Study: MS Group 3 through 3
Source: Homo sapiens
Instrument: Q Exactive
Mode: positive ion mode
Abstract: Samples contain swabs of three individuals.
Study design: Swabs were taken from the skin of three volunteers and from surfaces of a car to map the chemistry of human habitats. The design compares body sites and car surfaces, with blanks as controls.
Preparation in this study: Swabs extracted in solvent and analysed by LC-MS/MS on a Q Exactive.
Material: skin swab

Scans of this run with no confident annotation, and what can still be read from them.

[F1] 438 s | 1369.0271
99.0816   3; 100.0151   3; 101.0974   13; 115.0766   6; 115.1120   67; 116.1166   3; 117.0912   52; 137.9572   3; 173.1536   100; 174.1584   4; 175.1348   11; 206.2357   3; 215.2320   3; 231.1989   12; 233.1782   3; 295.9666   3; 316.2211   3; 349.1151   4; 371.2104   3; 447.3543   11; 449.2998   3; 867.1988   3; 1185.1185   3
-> By mass alone: 117.0912 C6H13O2+, 115.1120 C7H15O+. No confident formula. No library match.

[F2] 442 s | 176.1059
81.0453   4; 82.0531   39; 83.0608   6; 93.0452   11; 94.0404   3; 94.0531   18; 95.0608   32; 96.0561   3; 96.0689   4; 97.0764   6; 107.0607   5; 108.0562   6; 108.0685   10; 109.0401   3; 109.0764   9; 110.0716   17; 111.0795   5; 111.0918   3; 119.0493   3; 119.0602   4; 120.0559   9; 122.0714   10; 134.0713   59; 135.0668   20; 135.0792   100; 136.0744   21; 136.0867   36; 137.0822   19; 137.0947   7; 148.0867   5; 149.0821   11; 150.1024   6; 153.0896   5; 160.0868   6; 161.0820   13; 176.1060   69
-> Tentative composition C11H14NO+. This spectrum alone may not be enough to confirm it.

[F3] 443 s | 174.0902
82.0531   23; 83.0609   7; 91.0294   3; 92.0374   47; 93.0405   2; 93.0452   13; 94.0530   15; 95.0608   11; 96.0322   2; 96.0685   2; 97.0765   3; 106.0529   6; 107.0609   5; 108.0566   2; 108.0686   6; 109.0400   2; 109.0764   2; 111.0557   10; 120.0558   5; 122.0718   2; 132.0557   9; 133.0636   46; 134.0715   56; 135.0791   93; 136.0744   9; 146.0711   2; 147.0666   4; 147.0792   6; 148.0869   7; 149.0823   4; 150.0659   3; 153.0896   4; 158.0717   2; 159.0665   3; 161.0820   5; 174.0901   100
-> By mass alone: 132.0557 C7H6N3+, 120.0558 C6H6N3+, 107.0609 C6H7N2+. No confident formula. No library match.

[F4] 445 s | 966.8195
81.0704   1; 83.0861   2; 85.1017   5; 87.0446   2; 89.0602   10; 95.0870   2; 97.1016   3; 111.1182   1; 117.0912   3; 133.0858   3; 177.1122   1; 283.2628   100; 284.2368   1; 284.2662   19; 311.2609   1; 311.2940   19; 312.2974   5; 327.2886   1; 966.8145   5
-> By mass alone: 89.0602 C4H9O2+, 85.1017 C6H13+. No confident formula. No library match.

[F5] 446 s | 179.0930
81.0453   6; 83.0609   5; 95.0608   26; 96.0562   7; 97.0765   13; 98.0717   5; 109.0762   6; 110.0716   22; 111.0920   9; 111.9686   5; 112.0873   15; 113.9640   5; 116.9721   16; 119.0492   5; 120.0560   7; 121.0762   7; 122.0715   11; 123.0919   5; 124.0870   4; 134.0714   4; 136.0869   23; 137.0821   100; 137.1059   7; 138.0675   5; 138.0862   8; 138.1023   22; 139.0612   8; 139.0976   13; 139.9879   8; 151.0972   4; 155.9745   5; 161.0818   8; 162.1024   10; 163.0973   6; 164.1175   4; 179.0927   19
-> C8H11N4O+; most likely C8H10N4O as [M+H]+. No structure assigned.
Peaks: 179.0927 C8H11N4O+ (precursor); 161.0818 C8H9N4+ (H2O lost); 151.0972 C7H11N4+ (CO lost); 139.0612 C5H7N4O+ (C3H4 lost); 137.0821 C6H9N4+ (C2H2O lost); 136.0869 C7H10N3+ (HNCO lost); 124.0870 C6H10N3+ (C2HNO lost); 123.0919 C7H11N2+ (CN2O lost); 122.0715 C6H8N3+ (C2H3NO lost); 121.0762 C7H9N2+ (CH2N2O lost); 120.0560 C6H6N3+ (C2H5NO lost); 112.0873 C5H10N3+ (C3HNO lost); 111.0920 C6H11N2+ (C2N2O lost); 110.0716 C5H8N3+ (C3H3NO lost); 109.0762 C6H9N2+ (C2H2N2O lost); 98.0717 C4H8N3+ (C4H3NO lost); 97.0765 C5H9N2+ (C3H2N2O lost); 96.0562 C4H6N3+ (C4H5NO lost); 95.0608 C5H7N2+ (C3H4N2O lost); 83.0609 C4H7N2+ (C4H4N2O lost); 81.0453 C4H5N2+ (C4H6N2O lost)

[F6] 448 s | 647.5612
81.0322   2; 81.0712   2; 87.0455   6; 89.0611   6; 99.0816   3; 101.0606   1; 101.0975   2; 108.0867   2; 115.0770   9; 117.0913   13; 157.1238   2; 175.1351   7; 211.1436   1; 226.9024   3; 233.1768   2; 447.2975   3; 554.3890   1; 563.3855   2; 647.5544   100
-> By mass alone: 117.0913 C6H13O2+, 101.0606 C5H9O2+. No confident formula. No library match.

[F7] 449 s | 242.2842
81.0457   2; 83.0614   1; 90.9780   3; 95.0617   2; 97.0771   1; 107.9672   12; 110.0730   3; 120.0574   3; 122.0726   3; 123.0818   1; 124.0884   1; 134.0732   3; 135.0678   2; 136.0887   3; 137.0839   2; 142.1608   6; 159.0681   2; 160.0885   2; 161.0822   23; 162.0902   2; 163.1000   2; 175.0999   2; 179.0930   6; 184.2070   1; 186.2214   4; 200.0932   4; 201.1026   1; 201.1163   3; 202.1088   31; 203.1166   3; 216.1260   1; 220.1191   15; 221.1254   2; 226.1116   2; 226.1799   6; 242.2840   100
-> Tentative composition C16H36N+.

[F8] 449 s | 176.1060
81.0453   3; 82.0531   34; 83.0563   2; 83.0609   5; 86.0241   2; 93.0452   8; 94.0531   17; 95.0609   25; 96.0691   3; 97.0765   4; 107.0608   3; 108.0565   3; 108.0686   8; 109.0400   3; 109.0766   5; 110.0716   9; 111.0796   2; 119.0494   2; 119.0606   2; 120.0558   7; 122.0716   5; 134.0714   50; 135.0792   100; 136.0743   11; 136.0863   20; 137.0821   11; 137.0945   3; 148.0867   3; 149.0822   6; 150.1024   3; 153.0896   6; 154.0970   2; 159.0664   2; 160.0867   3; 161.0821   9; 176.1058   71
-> Tentative composition C11H14NO+. This spectrum alone may not be enough to confirm it.

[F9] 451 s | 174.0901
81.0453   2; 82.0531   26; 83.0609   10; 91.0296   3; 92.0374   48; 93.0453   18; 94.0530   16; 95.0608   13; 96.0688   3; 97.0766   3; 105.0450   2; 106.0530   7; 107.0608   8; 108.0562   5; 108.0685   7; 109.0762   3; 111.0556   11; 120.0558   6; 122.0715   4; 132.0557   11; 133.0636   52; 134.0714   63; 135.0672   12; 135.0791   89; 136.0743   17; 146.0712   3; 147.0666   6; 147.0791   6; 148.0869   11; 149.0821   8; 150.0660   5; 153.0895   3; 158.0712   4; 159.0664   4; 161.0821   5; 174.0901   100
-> By mass alone: 147.0666 C7H7N4+, 134.0714 C7H8N3+, 132.0557 C7H6N3+, 120.0558 C6H6N3+, 107.0608 C6H7N2+. No confident formula. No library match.

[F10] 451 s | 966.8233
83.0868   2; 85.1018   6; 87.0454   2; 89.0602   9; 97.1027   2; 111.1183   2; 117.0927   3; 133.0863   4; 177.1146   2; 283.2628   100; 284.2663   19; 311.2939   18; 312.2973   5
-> By mass alone: 89.0602 C4H9O2+, 85.1018 C6H13+. No confident formula. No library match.

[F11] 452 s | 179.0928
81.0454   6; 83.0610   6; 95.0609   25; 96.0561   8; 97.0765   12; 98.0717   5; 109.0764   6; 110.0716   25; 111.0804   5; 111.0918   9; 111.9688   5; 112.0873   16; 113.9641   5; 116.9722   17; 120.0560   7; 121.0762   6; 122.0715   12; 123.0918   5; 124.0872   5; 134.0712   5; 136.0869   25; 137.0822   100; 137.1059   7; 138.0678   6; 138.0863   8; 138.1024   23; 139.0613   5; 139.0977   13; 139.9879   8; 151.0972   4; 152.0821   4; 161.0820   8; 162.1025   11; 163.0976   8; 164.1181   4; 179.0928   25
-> C8H11N4O+; most likely C8H10N4O as [M+H]+. No structure assigned.
Peaks: 179.0928 C8H11N4O+ (precursor); 161.0820 C8H9N4+ (H2O lost); 152.0821 C7H10N3O+ (HCN lost); 139.0613 C5H7N4O+ (C3H4 lost); 137.0822 C6H9N4+ (C2H2O lost); 136.0869 C7H10N3+ (HNCO lost); 134.0712 C7H8N3+ (CH3NO lost); 124.0872 C6H10N3+ (C2HNO lost); 123.0918 C7H11N2+ (CN2O lost); 122.0715 C6H8N3+ (C2H3NO lost); 121.0762 C7H9N2+ (CH2N2O lost); 120.0560 C6H6N3+ (C2H5NO lost); 112.0873 C5H10N3+ (C3HNO lost); 111.0918 C6H11N2+ (C2N2O lost); 110.0716 C5H8N3+ (C3H3NO lost); 109.0764 C6H9N2+ (C2H2N2O lost); 98.0717 C4H8N3+ (C4H3NO lost); 97.0765 C5H9N2+ (C3H2N2O lost); 96.0561 C4H6N3+ (C4H5NO lost); 95.0609 C5H7N2+ (C3H4N2O lost); 83.0610 C4H7N2+ (C4H4N2O lost); 81.0454 C4H5N2+ (C4H6N2O lost)

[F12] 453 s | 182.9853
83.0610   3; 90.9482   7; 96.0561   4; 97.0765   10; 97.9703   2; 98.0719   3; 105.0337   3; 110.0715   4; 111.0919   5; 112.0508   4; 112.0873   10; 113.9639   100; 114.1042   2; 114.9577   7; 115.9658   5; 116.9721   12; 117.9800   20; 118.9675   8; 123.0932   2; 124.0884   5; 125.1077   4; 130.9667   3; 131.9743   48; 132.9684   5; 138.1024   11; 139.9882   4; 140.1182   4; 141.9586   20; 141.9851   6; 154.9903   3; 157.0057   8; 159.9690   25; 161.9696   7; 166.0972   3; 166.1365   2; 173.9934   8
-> Likely inorganic or metal-containing ion.

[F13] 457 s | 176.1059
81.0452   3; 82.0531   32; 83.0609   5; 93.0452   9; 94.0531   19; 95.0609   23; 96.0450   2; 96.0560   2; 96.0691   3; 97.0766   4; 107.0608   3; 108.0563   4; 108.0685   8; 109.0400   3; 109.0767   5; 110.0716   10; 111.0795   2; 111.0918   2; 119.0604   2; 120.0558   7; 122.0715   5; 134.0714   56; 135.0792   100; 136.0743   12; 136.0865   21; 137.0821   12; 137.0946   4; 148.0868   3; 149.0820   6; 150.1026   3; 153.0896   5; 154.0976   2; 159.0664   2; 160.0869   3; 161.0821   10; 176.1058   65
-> Tentative composition C11H14NO+. This spectrum alone may not be enough to confirm it.

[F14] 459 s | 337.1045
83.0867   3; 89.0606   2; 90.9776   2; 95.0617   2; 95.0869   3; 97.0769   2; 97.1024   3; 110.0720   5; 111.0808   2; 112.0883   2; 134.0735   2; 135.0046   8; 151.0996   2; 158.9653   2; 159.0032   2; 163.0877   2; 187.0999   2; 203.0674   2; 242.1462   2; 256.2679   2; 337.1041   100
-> Tentative composition C18H18NaO5+.

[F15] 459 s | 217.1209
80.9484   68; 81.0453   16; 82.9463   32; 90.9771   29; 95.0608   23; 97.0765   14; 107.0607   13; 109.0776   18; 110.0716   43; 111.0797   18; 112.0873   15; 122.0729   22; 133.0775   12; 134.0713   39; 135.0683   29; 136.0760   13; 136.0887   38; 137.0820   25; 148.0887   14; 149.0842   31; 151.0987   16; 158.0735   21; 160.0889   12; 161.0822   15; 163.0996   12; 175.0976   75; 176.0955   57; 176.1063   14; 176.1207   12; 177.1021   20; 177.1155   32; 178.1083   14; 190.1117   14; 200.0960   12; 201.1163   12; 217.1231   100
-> By mass alone: 134.0713 C7H8N3+, 97.0765 C5H9N2+, 95.0608 C5H7N2+, 81.0453 C4H5N2+. No confident formula. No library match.

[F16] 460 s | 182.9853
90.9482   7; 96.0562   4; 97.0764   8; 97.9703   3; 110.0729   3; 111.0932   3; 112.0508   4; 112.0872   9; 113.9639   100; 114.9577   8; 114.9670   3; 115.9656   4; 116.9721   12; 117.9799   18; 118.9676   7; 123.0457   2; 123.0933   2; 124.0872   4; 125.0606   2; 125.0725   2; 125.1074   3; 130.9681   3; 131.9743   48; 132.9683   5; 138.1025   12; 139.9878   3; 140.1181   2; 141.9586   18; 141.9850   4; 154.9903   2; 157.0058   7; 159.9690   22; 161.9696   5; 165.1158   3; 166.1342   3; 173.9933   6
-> Likely inorganic or metal-containing ion.
